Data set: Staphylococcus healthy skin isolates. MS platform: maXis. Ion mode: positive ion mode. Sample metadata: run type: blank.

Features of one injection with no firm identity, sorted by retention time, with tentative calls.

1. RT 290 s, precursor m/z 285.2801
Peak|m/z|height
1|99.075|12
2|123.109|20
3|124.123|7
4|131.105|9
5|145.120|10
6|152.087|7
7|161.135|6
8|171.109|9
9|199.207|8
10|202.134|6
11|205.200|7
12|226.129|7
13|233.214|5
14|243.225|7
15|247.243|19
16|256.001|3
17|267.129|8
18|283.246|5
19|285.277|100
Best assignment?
Ion formula probably C18H37O2+. This scan alone may not settle the call.

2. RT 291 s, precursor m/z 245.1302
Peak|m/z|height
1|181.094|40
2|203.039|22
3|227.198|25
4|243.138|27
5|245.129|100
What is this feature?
Ion formula probably C14H17N2O2+. This scan alone may not settle the call.

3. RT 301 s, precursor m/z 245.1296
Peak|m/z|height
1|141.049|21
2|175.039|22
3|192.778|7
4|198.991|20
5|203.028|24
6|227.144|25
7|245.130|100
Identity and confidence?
Ion formula probably C14H17N2O2+. This scan alone may not settle the call. Much of the strong signal is not assigned to this ion.

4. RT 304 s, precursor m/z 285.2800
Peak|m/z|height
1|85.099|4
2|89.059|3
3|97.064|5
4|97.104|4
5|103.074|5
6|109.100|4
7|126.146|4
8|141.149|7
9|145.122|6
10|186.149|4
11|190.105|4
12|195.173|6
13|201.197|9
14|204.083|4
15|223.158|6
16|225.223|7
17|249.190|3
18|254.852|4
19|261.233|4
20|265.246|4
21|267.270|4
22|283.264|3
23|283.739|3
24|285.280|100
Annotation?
Ion formula probably C18H37O2+. This scan alone may not settle the call.

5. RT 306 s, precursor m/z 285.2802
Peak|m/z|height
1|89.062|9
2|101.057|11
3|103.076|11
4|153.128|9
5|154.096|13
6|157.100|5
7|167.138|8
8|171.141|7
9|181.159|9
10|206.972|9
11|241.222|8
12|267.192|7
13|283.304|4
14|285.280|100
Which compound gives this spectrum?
Ion formula probably C18H37O2+. This scan alone may not settle the call.

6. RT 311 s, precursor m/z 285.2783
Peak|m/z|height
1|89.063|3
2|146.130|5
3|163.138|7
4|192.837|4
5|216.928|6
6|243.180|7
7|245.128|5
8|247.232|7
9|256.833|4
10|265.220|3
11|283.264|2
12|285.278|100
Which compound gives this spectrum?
Ion formula probably C18H37O2+. This scan alone may not settle the call.

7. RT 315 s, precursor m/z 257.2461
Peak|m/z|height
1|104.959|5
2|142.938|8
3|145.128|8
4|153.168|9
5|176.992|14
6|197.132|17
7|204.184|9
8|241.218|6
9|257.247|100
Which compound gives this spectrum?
The ion is C16H33O2+. This scan alone may not settle the call.

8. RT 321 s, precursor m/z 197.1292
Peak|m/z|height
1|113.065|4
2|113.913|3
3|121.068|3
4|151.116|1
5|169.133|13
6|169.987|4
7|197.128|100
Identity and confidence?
Ion formula probably C10H17N2O2+. This scan alone may not settle the call.

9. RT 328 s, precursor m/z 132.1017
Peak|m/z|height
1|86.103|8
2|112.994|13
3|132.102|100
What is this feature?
The ion is C6H14NO2+. This scan alone may not settle the call.

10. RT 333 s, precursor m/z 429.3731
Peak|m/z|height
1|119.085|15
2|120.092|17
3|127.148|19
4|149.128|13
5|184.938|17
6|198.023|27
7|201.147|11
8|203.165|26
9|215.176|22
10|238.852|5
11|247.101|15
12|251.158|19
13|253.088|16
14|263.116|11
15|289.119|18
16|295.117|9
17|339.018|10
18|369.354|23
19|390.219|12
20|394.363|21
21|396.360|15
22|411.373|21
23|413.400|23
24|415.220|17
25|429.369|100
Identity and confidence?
Neutral losses: C2H4O2 to 369.354. Fragments with one fitting formula: 127.148 C9H19+.

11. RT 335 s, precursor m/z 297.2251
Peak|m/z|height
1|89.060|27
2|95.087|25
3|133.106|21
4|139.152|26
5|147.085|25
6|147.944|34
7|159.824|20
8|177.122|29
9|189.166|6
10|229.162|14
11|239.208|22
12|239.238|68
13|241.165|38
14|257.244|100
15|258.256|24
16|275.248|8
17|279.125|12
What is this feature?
Neutral losses: C4H8 to 241.165, C5H8 to 229.162. Fragments with one fitting formula: 95.087 C7H11+, 89.060 C4H9O2+. Commonly read as 89.060 (polyethylene glycol unit), though other structures fit.

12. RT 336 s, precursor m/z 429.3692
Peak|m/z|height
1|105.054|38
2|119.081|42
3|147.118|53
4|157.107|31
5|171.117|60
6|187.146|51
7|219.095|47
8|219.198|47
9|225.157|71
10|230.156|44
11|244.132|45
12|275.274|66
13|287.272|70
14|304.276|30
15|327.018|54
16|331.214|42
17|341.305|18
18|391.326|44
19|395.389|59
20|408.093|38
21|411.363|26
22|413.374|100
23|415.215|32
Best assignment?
Candidate ion formulas, none certain: C24H49N2O4+ 0.11. Neutral losses: H2O to 411.363.

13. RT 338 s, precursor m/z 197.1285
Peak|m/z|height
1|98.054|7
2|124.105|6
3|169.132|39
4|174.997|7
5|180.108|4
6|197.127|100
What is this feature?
Ion formula probably C10H17N2O2+.
Assigned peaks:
  169.132 C9H17N2O+
  197.127 C10H17N2O2+ precursor

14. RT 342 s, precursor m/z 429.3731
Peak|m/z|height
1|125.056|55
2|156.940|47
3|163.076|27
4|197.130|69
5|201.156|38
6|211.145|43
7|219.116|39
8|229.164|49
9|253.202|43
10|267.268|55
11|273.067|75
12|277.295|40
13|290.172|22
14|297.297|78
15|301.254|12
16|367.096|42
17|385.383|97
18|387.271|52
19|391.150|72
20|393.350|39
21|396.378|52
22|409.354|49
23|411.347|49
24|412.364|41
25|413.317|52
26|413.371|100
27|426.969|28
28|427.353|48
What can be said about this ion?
Neutral losses: 2 H2O to 393.350, CO2 to 385.383.

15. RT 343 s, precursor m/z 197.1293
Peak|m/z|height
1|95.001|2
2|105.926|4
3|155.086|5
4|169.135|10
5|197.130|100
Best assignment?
Ion formula probably C10H17N2O2+. This scan alone may not settle the call.

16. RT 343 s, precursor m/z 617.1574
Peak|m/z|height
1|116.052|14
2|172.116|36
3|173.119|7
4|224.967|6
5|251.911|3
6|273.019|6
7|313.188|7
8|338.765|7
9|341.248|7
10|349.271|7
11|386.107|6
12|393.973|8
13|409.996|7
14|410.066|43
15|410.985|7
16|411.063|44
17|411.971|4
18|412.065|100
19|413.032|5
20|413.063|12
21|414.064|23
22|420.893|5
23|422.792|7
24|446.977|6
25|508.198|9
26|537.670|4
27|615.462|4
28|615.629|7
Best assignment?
No confident match or formula.

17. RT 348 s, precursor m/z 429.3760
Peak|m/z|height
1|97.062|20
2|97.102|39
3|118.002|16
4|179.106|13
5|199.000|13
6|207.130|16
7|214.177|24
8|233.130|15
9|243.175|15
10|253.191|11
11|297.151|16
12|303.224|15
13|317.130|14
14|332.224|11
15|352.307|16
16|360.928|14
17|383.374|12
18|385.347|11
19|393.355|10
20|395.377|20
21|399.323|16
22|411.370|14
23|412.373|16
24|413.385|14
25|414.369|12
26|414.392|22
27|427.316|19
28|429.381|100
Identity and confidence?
Neutral losses: 2 H2O to 393.355, CH2O2 to 383.374. Fragments with one fitting formula: 97.102 C7H13+.

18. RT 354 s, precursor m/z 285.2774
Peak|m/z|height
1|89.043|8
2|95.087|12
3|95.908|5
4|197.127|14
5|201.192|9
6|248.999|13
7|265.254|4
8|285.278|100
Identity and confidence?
Ion formula probably C18H37O2+. This scan alone may not settle the call.

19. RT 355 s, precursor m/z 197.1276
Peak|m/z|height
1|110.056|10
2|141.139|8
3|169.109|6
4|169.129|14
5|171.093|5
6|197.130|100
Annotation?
Ion formula probably C10H17N2O2+.
